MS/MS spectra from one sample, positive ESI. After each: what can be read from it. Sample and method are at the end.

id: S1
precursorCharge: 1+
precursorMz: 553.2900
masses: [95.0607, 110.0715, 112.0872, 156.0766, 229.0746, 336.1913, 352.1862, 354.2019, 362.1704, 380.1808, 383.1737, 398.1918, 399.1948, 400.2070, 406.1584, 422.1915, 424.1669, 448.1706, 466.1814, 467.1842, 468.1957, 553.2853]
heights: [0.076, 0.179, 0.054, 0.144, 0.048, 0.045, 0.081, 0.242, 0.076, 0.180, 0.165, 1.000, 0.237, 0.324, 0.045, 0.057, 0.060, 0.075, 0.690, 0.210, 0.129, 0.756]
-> Small ions: 156.0766 C6H10N3O2+, 112.0872 C5H10N3+, 110.0715 C5H8N3+, 95.0607 C5H7N2+. Retention 2.9 min.

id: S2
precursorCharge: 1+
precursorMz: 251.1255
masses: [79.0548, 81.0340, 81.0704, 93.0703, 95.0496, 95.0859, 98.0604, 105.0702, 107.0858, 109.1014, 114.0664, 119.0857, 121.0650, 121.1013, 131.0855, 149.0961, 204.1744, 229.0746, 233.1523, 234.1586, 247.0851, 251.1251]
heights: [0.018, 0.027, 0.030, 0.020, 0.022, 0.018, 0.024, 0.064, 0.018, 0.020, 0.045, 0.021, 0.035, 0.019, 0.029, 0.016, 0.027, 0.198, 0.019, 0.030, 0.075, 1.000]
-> Tentative composition C12H20NaO4+. This ion alone may not settle the call. Retention 3.0 min.

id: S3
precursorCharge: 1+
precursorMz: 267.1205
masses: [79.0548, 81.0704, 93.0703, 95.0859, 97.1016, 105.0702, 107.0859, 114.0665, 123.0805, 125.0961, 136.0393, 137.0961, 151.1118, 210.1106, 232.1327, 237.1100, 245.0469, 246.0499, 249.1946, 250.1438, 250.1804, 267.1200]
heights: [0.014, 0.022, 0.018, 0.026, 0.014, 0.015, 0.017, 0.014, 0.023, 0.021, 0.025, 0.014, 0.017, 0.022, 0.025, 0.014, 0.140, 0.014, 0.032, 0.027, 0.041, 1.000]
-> Tentative composition C12H20NaO5+. This ion alone may not settle the call. Retention 3.0 min.

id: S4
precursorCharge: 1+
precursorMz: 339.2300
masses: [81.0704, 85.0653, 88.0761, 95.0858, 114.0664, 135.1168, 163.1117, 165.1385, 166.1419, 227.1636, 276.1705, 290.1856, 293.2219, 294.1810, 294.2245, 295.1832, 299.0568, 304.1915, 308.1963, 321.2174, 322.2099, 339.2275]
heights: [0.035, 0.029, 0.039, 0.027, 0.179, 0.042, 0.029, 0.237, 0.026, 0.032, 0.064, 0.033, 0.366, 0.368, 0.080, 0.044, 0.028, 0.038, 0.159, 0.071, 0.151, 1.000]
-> Small ions: 165.1385 C10H17N2+, 163.1117 C11H15O+, 135.1168 C10H15+, 114.0664 C4H8N3O+, 95.0858 C7H11+, 88.0761 C4H10NO+, 85.0653 C5H9O+, 81.0704 C6H9+. Retention 3.0 min.

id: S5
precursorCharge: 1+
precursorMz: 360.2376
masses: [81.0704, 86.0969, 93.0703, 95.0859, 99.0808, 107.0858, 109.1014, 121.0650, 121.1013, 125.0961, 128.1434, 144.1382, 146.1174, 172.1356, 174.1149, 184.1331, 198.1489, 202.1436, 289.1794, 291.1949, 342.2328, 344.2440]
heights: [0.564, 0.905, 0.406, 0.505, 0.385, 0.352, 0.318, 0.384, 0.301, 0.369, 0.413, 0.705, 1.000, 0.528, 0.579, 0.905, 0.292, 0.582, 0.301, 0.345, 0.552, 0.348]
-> Tentative formulas, best first: C18H34NO6+, score 0.70. If C18H34NO6+: fragment formulas: 289.1794 C18H25O3+, 202.1436 C10H20NO3+, 198.1489 C11H20NO2+, 184.1331 C10H18NO2+, 146.1174 C7H16NO2+, 144.1382 C8H18NO+, 128.1434 C8H18N+, 121.0650 C8H9O+, 109.1014 C8H13+, 107.0858 C8H11+, 99.0808 C6H11O+, 95.0859 C7H11+, 93.0703 C7H9+, 86.0969 C5H12N+, 81.0704 C6H9+. Retention 3.0 min.

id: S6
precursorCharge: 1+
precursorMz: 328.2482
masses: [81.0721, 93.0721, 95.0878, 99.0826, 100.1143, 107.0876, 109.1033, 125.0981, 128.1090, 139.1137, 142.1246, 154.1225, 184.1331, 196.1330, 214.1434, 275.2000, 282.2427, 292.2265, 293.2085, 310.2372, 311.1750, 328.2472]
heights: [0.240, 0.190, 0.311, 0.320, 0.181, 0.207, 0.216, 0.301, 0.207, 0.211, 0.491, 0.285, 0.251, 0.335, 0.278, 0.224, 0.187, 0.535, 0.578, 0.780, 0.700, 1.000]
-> Composition C18H34NO4+; not identified further. Retention 3.0 min.

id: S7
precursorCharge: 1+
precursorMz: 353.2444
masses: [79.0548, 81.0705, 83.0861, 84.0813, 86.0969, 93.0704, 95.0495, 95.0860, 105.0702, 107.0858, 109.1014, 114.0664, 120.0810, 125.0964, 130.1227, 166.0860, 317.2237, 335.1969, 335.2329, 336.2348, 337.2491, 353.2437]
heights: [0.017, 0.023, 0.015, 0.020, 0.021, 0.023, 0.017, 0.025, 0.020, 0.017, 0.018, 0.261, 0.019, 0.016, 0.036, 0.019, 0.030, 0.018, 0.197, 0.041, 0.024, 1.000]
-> Composition C19H33N2O4+; not identified further. A better scan would help confirm this. Retention 3.0 min.

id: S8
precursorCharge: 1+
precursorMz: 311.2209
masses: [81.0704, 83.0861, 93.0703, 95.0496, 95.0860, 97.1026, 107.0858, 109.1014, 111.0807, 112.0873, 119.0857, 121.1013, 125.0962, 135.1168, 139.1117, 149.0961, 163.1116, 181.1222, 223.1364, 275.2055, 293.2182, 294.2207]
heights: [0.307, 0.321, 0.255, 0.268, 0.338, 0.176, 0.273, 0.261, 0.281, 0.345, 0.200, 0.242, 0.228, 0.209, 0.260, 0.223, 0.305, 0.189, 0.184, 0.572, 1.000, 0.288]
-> Composition C18H31O4+; not identified further. Estimated probability 1.00. Retention 3.1 min.
Annotated peaks: 81.0704 C6H9+; 83.0861 C6H11+; 93.0703 C7H9+; 95.0496 C6H7O+; 95.0860 C7H11+; 107.0858 C8H11+; 109.1014 C8H13+; 111.0807 C7H11O+; 119.0857 C9H11+; 135.1168 C10H15+; 139.1117 C9H15O+; 149.0961 C10H13O+; 163.1116 C11H15O+; 181.1222 C11H17O2+

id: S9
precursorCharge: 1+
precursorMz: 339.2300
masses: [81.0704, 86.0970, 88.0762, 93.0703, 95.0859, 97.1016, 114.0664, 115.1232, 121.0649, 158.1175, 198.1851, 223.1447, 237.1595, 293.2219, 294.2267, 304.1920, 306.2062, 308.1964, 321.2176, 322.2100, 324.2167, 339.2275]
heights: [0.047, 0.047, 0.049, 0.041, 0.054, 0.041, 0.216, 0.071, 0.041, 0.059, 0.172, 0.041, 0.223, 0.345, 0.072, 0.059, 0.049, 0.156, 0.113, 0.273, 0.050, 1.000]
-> Small ions: 121.0649 C8H9O+, 115.1232 C6H15N2+, 114.0664 C4H8N3O+, 97.1016 C7H13+, 95.0859 C7H11+, 93.0703 C7H9+, 88.0762 C4H10NO+, 86.0970 C5H12N+, 81.0704 C6H9+. Retention 3.1 min.

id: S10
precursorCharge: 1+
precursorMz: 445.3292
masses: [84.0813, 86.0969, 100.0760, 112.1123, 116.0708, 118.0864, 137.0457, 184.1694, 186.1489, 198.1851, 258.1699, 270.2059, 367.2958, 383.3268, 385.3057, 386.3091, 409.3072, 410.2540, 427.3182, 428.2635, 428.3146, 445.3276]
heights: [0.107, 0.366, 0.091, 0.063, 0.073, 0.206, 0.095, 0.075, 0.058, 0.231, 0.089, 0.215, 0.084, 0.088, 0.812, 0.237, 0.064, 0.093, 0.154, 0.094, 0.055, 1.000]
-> Small ions: 137.0457 C5H5N4O+, 118.0864 C5H12NO2+, 116.0708 C5H10NO2+, 112.1123 C7H14N+, 100.0760 C5H10NO+, 86.0969 C5H12N+, 84.0813 C5H10N+. Retention 3.1 min.

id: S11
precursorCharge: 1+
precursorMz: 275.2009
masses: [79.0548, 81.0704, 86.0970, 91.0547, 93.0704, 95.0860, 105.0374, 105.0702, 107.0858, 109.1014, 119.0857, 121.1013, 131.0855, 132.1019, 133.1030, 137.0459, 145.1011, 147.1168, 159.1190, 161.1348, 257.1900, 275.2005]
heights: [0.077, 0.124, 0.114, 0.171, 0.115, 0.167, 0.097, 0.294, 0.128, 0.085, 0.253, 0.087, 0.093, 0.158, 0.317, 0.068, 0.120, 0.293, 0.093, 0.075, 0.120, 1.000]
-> Mass differences fit H2O to 257.1900. Small ions: 147.1168 C11H15+, 145.1011 C11H13+, 131.0855 C10H11+, 119.0857 C9H11+, 109.1014 C8H13+, 107.0858 C8H11+, 105.0702 C8H9+, 95.0860 C7H11+, 93.0704 C7H9+, 91.0547 C7H7+, 86.0970 C5H12N+, 81.0704 C6H9+, 79.0548 C6H7+. Retention 3.1 min.

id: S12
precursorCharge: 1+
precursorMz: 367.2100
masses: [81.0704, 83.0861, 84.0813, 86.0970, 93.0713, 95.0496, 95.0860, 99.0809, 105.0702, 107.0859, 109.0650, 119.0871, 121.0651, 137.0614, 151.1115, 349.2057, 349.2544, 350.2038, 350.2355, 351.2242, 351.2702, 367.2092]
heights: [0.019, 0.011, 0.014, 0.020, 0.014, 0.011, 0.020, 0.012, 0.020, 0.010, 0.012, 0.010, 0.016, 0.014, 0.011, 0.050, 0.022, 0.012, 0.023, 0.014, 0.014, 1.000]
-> Small ions: 121.0651 C8H9O+, 109.0650 C7H9O+, 107.0859 C8H11+, 105.0702 C8H9+, 99.0809 C6H11O+, 95.0860 C7H11+, 95.0496 C6H7O+, 86.0970 C5H12N+, 84.0813 C5H10N+, 83.0861 C6H11+, 81.0704 C6H9+. Retention 3.1 min.

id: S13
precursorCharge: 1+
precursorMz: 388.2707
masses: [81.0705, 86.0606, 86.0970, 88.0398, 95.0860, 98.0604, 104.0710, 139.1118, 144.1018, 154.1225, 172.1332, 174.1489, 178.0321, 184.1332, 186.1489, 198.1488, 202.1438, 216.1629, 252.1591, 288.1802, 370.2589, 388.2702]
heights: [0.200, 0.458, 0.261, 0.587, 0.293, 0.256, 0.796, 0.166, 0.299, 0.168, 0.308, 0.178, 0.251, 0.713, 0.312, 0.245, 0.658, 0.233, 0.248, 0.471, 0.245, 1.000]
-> Tentative composition C20H38NO6+. A better scan would help confirm this. Estimated probability 0.55. Retention 3.1 min.
Annotated peaks: 81.0705 C6H9+; 86.0606 C4H8NO+; 86.0970 C5H12N+; 88.0398 C3H6NO2+; 95.0860 C7H11+; 98.0604 C5H8NO+; 104.0710 C4H10NO2+; 139.1118 C9H15O+; 144.1018 C7H14NO2+; 154.1225 C9H16NO+; 172.1332 C9H18NO2+; 174.1489 C9H20NO2+; 184.1332 C10H18NO2+; 186.1489 C10H20NO2+; 198.1488 C11H20NO2+; 202.1438 C10H20NO3+; 288.1802 C14H26NO5+; 370.2589 C20H36NO5+ loss of H2O; 388.2702 C20H38NO6+ precursor

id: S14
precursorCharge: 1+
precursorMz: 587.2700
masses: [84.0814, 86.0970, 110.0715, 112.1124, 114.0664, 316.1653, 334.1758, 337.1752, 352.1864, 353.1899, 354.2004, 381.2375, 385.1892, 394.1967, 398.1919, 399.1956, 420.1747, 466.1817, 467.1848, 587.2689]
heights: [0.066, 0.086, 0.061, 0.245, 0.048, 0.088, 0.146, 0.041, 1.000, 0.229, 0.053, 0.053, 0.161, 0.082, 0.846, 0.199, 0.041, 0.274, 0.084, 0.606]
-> Small ions: 112.1124 C7H14N+, 110.0715 C5H8N3+, 86.0970 C5H12N+, 84.0814 C5H10N+. Retention 3.1 min.

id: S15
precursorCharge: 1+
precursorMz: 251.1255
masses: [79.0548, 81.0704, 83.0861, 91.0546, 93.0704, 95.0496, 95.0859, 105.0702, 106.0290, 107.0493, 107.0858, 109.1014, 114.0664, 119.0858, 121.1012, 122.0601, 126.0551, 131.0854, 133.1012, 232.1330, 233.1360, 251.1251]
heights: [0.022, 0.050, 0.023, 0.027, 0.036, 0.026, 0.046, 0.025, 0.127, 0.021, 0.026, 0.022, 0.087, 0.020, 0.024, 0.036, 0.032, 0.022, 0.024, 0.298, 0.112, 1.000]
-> Composition C12H20NaO4+; not identified further. This ion alone may not settle the call. Retention 3.1 min.

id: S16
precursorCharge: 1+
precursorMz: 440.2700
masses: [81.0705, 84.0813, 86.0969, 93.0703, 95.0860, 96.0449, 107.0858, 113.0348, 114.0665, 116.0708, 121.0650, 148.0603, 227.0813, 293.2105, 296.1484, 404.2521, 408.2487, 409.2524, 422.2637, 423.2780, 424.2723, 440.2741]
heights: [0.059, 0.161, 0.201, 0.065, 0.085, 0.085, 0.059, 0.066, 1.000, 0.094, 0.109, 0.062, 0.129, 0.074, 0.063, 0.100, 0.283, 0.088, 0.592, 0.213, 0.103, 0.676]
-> Small ions: 121.0650 C8H9O+, 116.0708 C5H10NO2+, 114.0665 C4H8N3O+, 113.0348 C4H5N2O2+, 107.0858 C8H11+, 96.0449 C5H6NO+, 95.0860 C7H11+, 93.0703 C7H9+, 86.0969 C5H12N+, 84.0813 C5H10N+, 81.0705 C6H9+. Retention 3.1 min.

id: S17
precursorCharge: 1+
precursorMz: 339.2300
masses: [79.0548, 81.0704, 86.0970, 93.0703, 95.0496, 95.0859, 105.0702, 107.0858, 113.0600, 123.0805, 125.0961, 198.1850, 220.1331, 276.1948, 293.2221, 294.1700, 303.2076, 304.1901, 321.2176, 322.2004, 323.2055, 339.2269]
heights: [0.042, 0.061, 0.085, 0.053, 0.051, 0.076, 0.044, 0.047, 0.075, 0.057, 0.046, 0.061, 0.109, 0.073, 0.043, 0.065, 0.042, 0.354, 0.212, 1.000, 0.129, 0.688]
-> Small ions: 123.0805 C8H11O+, 113.0600 C6H9O2+, 95.0859 C7H11+, 95.0496 C6H7O+, 93.0703 C7H9+, 86.0970 C5H12N+, 81.0704 C6H9+. Retention 3.2 min.

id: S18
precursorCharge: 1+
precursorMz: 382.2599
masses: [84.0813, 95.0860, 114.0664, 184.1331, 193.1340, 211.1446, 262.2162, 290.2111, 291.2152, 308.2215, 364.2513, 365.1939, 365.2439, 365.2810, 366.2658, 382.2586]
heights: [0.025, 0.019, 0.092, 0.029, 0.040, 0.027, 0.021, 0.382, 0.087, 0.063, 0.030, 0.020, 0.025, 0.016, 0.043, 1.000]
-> Tentative formulas, best first: C21H36NO5+, score 0.59; C22H32N5O+, score 0.26. Top candidate: [M+H]+ of C21H35NO5. If C21H36NO5+: fragments: 308.2215 C18H30NO3+, 290.2111 C18H28NO2+, 262.2162 C17H28NO+, 184.1331 C10H18NO2+, 95.0860 C7H11+, 84.0813 C5H10N+. Retention 3.2 min.

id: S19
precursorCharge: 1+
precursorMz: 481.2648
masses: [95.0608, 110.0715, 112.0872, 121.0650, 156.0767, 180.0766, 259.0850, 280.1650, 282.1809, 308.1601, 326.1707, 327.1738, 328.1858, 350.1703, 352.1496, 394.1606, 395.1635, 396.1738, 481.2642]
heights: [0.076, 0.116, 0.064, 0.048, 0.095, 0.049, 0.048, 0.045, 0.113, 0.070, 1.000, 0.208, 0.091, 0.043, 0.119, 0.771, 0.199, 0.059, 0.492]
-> Small ions: 156.0767 C6H10N3O2+, 112.0872 C5H10N3+, 110.0715 C5H8N3+, 95.0608 C5H7N2+. Retention 3.2 min.

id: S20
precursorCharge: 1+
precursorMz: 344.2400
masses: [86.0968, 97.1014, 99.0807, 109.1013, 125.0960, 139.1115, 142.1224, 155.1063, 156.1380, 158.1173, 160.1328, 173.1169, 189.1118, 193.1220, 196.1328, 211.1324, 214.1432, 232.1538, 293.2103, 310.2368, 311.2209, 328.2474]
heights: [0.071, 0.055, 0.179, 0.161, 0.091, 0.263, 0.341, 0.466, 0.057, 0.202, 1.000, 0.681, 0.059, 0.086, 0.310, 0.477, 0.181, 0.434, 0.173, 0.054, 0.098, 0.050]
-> Small ions: 109.1013 C8H13+, 99.0807 C6H11O+, 97.1014 C7H13+, 86.0968 C5H12N+. Retention 3.2 min.

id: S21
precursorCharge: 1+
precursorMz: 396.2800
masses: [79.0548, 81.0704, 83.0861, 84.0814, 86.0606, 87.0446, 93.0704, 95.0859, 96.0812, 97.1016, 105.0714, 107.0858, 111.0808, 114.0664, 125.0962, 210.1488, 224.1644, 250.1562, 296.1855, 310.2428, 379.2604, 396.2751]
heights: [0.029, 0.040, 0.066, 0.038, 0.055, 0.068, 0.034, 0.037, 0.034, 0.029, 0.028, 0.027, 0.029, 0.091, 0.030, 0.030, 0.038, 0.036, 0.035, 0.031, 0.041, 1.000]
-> Small ions: 114.0664 C4H8N3O+, 111.0808 C7H11O+, 107.0858 C8H11+, 97.1016 C7H13+, 96.0812 C6H10N+, 95.0859 C7H11+, 93.0704 C7H9+, 87.0446 C4H7O2+, 86.0606 C4H8NO+, 84.0814 C5H10N+, 83.0861 C6H11+, 81.0704 C6H9+, 79.0548 C6H7+. Retention 3.2 min.

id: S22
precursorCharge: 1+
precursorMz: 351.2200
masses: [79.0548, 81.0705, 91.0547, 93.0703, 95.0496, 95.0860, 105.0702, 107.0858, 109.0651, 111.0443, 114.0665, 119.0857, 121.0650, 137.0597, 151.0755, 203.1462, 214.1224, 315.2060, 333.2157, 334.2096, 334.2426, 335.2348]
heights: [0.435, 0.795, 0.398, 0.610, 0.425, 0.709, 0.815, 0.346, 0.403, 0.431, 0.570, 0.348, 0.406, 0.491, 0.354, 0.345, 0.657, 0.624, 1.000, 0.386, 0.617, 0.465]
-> Small ions: 121.0650 C8H9O+, 119.0857 C9H11+, 114.0665 C4H8N3O+, 111.0443 C6H7O2+, 109.0651 C7H9O+, 107.0858 C8H11+, 105.0702 C8H9+, 95.0860 C7H11+, 95.0496 C6H7O+, 93.0703 C7H9+, 91.0547 C7H7+, 81.0705 C6H9+, 79.0548 C6H7+. Retention 3.2 min.

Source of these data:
Study organism: Homo sapiens
MS platform: Q Exactive
Preparation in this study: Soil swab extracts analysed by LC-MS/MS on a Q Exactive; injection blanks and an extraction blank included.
Material: soil beneath corpse left hip
Health: post rupture
Treatment: corpse decomposition
Time: 14 days since placement
Setting: pine forest
Dataset: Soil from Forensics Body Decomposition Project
